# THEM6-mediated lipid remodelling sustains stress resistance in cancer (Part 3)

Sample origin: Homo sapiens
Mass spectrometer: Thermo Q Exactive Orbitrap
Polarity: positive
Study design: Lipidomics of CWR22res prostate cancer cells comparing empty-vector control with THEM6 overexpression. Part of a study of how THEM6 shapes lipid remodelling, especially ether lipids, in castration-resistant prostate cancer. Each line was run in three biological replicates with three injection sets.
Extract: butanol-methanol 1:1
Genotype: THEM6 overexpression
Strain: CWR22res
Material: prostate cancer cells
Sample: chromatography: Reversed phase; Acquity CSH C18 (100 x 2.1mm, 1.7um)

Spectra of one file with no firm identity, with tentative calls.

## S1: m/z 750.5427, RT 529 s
57.034 (172) "C3H5O+"
57.070 (230) "C4H9+"
69.919 (55)
71.085 (413) "C5H11+"
85.101 (198) "C6H13+"
88.964 (62)
99.117 (83) "C7H15+"
107.884 (74)
109.101 (65) "C8H13+"
113.133 (76) "C8H17+"
184.073 (374) "C5H15NO4P+"
609.522 (999) "C41H69O3+"
653.790 (83)
What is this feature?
The ion is C43H77NO7P+. Class: Glycerophospholipids. A better scan would help confirm this.

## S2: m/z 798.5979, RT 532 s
184.073 (999) "C5H15NO4P+"
185.076 (28)
393.100 (24)
669.825 (31)
759.058 (28)
798.602 (51) "precursor"
Which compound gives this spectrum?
Ion formula probably C45H85NO8P+.

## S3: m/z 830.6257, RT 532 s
182.231 (88)
184.073 (999) "C5H15NO4P+"
237.174 (78)
510.524 (88) "C33H68NO2+"
769.637 (93)
What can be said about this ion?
Probably PC 38:2;O, C46H88NO9P, as [M+H]+.

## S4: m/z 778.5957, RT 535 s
64.025 (78)
157.917 (73)
175.135 (75)
184.073 (999) "C5H15NO4P+"
283.812 (84)
463.900 (80)
778.599 (128) "precursor"
What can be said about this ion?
Tentatively the lipid PS O-36:0 (C42H84NO9P, [M+H]+).

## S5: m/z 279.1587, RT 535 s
57.070 (214) "C4H9+"
149.023 (999) "C8H5O3+"
167.034 (27)
205.086 (22)
Which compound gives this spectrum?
Tentatively Dibutyl phthalate, CCCCOC(=O)c1ccccc1C(=O)OCCCC or a related isomer (C16H22O4, [M+H]+).
Ranked candidates for C16H22O4 [M+H]+: Dibutyl phthalate, CCCCOC(=O)c1ccccc1C(=O)OCCCC: 52% | Diisobutyl phthalate, CC(C)COC(=O)c1ccccc1C(=O)OCC(C)C: 15% | other: 33%

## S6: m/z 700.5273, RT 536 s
63.906 (78)
120.123 (88)
122.041 (85)
226.076 (87)
311.257 (999) "C19H35O3+"
347.871 (97)
372.387 (91)
390.275 (256) "C20H41NO4P+"
395.740 (117)
417.982 (100)
559.513 (120)
Best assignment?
Probably PE O-34:3, C39H74NO7P, as [M+H]+.

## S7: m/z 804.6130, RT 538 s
128.131 (50)
184.073 (999) "C5H15NO4P+"
265.286 (50)
282.196 (51)
559.562 (59)
698.563 (61)
Annotation?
Ion formula probably C44H87NO9P+. A better scan would help confirm this.

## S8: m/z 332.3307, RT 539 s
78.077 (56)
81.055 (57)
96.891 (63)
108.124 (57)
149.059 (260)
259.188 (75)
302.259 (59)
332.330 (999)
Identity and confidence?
Ion formula probably C23H42N+.
